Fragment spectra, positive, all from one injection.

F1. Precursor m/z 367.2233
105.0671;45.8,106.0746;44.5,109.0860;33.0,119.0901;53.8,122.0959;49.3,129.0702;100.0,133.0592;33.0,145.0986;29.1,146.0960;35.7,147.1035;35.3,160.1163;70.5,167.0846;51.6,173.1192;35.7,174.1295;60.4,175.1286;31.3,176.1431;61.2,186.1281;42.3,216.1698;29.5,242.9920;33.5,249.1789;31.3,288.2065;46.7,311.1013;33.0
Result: Best ion formula, uncertain: C17H36O6P+. The call may need more than this one scan. Some main peaks are unassigned, so the spectrum may be mixed. Eluted at 7.0 min.

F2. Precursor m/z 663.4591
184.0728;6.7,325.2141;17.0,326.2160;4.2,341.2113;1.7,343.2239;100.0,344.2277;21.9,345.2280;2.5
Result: Best ion formula, uncertain: C40H64NaO6+. A better scan would help confirm this. (p = 0.88). Eluted at 7.0 min.

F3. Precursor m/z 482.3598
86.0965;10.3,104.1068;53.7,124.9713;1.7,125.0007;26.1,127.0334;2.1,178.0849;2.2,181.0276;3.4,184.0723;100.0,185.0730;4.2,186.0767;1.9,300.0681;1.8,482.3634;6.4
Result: Probably LPC O-16:0, C24H52NO6P, as [M+H]+. (p = 0.89). Eluted at 6.9 min.
Peak formulas, by exact mass: 86.0965: C5H12N+ | 104.1068: C5H14NO+ | 125.0007: C2H6O4P+ | 482.3634: C24H53NO6P+ precursor

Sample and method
Species: Mus musculus
Acquired on: maXis
Study design: Blood samples from antibiotic-treated mice were profiled by mass spectrometry.
This injection: material: blood; method: maXis qTOF
Study: Antibiotic Mice blood 2.11.19
Tags: antibiotics
Repository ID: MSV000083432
